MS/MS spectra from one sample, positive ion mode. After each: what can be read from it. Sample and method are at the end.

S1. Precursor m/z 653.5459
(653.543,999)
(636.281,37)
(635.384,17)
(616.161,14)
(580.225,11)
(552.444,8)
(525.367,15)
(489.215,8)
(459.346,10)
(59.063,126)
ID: Ion formula C38H73N2O6+; adduct and structure open. Another ion of the same compound would help confirm this. tR 2.4 min.

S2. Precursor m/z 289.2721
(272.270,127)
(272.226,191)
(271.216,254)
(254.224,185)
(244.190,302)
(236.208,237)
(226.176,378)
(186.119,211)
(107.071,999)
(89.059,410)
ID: Ion formula C17H37O3+; adduct and structure open. A better scan would help confirm this. tR 2.4 min.

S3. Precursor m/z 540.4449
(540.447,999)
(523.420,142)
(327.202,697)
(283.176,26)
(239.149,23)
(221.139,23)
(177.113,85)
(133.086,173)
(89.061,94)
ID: Ion C28H62NO8+, likely [M+NH4]+ of C28H58O8; structure open. (p = 0.87). tR 2.5 min.
Annotated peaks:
  540.447 precursor
  523.420 C28H59O8+
  327.202 C14H31O8+
Structure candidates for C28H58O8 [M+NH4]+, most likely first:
  26% CCCCCCCCCCCCCCOCCOCCOCCOCCOCCOCCOCCO
  6% CCCCCCCCCCCCC(C)OCCOCCOCCOCCOCCOCCOCCO (in silico)
  68% other

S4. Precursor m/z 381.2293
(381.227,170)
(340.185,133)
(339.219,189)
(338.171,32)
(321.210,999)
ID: Mass differences fit C2H2O to 339.219, C2H4O2 to 321.210. Tentative formulas, best first: C18H37O6S+, score 0.12. tR 2.6 min.

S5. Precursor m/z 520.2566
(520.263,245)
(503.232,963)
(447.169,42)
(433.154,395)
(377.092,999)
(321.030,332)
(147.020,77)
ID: Mass differences fit NH3 to 503.232. Tentative formulas, best first: C28H39KN3O4+, score 0.65; C33H34N3O3+, score 0.20. The first would be C28H39N3O4 as [M+K]+. Under C28H39KN3O4+: main product ions: 503.232 C28H36KN2O4+, 447.169 C24H28KN2O4+, 433.154 C23H26KN2O4+, 377.092 C19H18KN2O4+, 321.030 C15H10KN2O4+. tR 2.6 min.

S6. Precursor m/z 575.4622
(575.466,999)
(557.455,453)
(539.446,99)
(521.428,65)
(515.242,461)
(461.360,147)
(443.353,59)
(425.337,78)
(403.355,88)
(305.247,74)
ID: Mass differences fit H2O to 557.455, 2 H2O to 539.446. tR 2.6 min.

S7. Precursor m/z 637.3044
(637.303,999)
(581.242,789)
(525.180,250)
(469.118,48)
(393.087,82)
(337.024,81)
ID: Tentative composition C33H51O8P2+. Another ion of the same compound would help confirm this. (p = 0.72). tR 2.7 min.
Annotated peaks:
  637.303 precursor
  581.242 C29H43O8P2+
  525.180 C25H35O8P2+
  469.118 C21H27O8P2+
  393.087 C15H23O8P2+
  337.024 C11H15O8P2+

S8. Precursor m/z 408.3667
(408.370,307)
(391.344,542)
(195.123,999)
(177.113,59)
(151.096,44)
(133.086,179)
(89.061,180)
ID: [M+NH4]+ of C22H46O5; a weak lead is 2-[2-[2-(2-tetradecoxyethoxy)ethoxy]ethoxy]ethanol, CCCCCCCCCCCCCCOCCOCCOCCOCCO or something close to it. (p = 0.51). tR 2.7 min.
Annotated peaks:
  408.370 precursor
  391.344 C22H47O5+
  195.123 C8H19O5+
  151.096 C6H15O4+
Structure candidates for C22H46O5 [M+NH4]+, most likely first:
  51% 2-[2-[2-(2-tetradecoxyethoxy)ethoxy]ethoxy]ethanol, CCCCCCCCCCCCCCOCCOCCOCCOCCO
  49% other

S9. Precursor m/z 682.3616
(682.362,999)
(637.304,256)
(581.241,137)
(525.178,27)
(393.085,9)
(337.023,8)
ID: Mass differences fit C2H7N to 637.304. Tentative formulas, best first: C35H56NO10S+, score 0.16. tR 2.7 min.

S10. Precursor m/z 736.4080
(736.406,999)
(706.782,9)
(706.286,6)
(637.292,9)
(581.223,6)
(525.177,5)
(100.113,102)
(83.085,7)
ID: By mass alone: 100.113 C6H14N+, 83.085 C6H11+. tR 2.7 min.

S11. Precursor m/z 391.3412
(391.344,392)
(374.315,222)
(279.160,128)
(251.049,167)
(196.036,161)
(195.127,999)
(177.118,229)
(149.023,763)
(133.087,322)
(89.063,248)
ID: Tentative composition C22H47O5+. A better scan would help confirm this. tR 2.7 min.

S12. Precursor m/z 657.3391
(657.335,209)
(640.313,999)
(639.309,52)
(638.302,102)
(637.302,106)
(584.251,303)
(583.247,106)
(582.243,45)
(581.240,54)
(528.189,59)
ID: Mass differences fit NH3 to 640.313. Tentative formulas, best first: C39H44F3N4O2+, score 0.11; C32H53N2O10S+, score 0.08. tR 2.7 min.

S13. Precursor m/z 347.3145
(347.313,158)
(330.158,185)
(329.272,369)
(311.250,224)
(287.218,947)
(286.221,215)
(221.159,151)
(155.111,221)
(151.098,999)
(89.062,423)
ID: Tentative composition C20H43O4+. A better scan would help confirm this. tR 2.8 min.

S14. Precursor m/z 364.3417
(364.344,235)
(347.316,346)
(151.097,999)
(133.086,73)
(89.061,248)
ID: [M+NH4]+ of C20H42O4; probably 2-[2-(2-tetradecoxyethoxy)ethoxy]ethanol, CCCCCCCCCCCCCCOCCOCCOCCO or a near isomer. Class: Organooxygen compounds. (p = 0.72). tR 2.8 min.
Annotated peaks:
  364.344 precursor
  347.316 C20H43O4+
  151.097 C6H15O4+
Structure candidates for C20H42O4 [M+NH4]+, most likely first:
  72% 2-[2-(2-tetradecoxyethoxy)ethoxy]ethanol, CCCCCCCCCCCCCCOCCOCCOCCO
  28% other

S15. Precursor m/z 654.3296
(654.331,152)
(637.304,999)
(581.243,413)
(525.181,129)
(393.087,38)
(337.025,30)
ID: [M+NH4]+ of C33H50O8P2; best candidate, uncertain: CC(C)(C)c1ccc(OP2(=O)OCC3(CO2)COP(=O)(Oc2ccc(C(C)(C)C)cc2C(C)(C)C)OC3)c(C(C)(C)C)c1. (p = 0.63). tR 2.8 min.
Annotated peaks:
  654.331 precursor
  637.304 C33H51O8P2+
  581.243 C29H43O8P2+
  525.181 C25H35O8P2+
Structure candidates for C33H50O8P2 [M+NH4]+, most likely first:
  63% CC(C)(C)c1ccc(OP2(=O)OCC3(CO2)COP(=O)(Oc2ccc(C(C)(C)C)cc2C(C)(C)C)OC3)c(C(C)(C)C)c1
  37% other

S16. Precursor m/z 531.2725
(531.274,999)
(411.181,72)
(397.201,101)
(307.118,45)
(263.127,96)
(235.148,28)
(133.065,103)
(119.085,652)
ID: Tentative composition C33H39O6+. Another ion of the same compound would help confirm this. (p = 0.59). tR 2.9 min.
Annotated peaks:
  531.274 precursor
  411.181 C24H27O6+
  397.201 C24H29O5+
  307.118 C16H19O6+
  263.127 C15H19O4+
  235.148 C18H19+
  133.065 C9H9O+
  119.085 C9H11+

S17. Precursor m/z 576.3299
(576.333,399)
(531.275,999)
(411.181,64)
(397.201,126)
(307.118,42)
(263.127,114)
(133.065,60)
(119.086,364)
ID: Mass differences fit C2H7N to 531.275. By mass alone: 119.086 C9H11+. Tentative formulas, best first: C28H51NO9P+, score 0.32; C35H46NO6+, score 0.23. tR 2.9 min.

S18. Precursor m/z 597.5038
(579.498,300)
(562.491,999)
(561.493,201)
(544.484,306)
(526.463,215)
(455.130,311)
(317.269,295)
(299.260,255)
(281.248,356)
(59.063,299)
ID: Tentative composition C36H69O6+. (p = 0.64). tR 2.9 min.
Annotated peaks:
  579.498 C36H67O5+
  561.493 C36H65O4+
  544.484 C36H64O3+•
  317.269 C18H37O4+
  299.260 C18H35O3+
  281.248 C18H33O2+

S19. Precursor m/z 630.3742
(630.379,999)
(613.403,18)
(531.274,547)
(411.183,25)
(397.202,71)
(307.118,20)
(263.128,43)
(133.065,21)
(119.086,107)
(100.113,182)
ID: By mass alone: 119.086 C9H11+, 100.113 C6H14N+. tR 2.9 min.

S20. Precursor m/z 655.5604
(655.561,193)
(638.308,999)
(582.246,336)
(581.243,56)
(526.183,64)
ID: Ion formula C38H75N2O6+; adduct and structure open. Another ion of the same compound would help confirm this. Much of the strong signal is not assigned to this ion. tR 3.0 min.

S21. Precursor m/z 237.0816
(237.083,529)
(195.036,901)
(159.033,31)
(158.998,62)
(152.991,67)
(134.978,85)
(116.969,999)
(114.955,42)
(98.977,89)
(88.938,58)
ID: Reads as calcium adduct ion (CaC8H21O3S+). (p = 0.93). tR 3.0 min.

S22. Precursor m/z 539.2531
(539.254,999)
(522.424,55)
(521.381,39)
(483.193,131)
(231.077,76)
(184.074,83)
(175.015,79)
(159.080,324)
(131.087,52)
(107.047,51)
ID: Mass differences fit C4H8 to 483.193. By mass alone: 131.087 C10H11+. tR 3.0 min.

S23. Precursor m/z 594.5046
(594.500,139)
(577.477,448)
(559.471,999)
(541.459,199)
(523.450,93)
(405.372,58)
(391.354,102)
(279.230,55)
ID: Mass differences fit H2O + NH3 to 559.471. Tentative formulas, best first: C31H68N3O7+, score 0.16. tR 3.1 min.

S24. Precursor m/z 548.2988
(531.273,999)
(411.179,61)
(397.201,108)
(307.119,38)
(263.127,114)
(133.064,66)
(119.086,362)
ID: Ion C33H42NO6+, likely [M+NH4]+ of C33H38O6; structure open. (p = 0.90). tR 3.1 min.
Annotated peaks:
  531.273 C33H39O6+
  411.179 C24H27O6+
  397.201 C24H29O5+
  263.127 C15H19O4+
  133.064 C9H9O+
  119.086 C9H11+

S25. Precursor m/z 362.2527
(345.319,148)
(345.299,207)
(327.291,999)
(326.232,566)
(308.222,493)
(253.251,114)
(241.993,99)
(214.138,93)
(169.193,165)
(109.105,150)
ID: Tentative composition C18H36NO6+. A better scan would help confirm this. tR 3.1 min.

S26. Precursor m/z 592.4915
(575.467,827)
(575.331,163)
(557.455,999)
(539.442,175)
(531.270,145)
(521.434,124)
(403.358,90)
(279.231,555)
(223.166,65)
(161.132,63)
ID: Ion C36H66NO5+, likely [M+NH4]+ of C36H62O5; structure open. (p = 0.74). tR 3.2 min.
Annotated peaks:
  575.467 C36H63O5+
  557.455 C36H61O4+
  521.434 C36H57O2+
  403.358 C27H47O2+
  279.231 C18H31O2+

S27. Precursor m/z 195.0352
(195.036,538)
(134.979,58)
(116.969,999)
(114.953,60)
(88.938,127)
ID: Likely inorganic or metal-containing ion. (p = 0.80). tR 3.2 min.

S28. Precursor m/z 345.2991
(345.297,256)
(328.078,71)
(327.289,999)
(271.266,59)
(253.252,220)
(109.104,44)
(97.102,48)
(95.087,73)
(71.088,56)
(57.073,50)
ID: Tentatively the lipid MG 17:0 (C20H40O4, [M+H]+). (p = 0.62). tR 3.2 min.
Annotated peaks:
  345.297 precursor
  327.289 C20H39O3+
  271.266 C17H35O2+
  253.252 C17H33O+
  97.102 C7H13+
  95.087 C7H11+

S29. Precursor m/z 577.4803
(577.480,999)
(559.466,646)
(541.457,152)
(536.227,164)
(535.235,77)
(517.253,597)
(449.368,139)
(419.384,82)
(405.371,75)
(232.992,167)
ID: Tentative composition C36H65O5+. tR 3.3 min.

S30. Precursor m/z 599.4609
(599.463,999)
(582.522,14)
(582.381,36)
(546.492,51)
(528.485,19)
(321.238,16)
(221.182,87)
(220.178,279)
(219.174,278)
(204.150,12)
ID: Tentative composition C36H64NaO5+. Another ion of the same compound would help confirm this. tR 3.3 min.

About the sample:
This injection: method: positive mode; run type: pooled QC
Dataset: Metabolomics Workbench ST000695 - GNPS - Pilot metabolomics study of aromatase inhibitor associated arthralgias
Tags: Metabolomics Workbench, ST000695, MS analysis
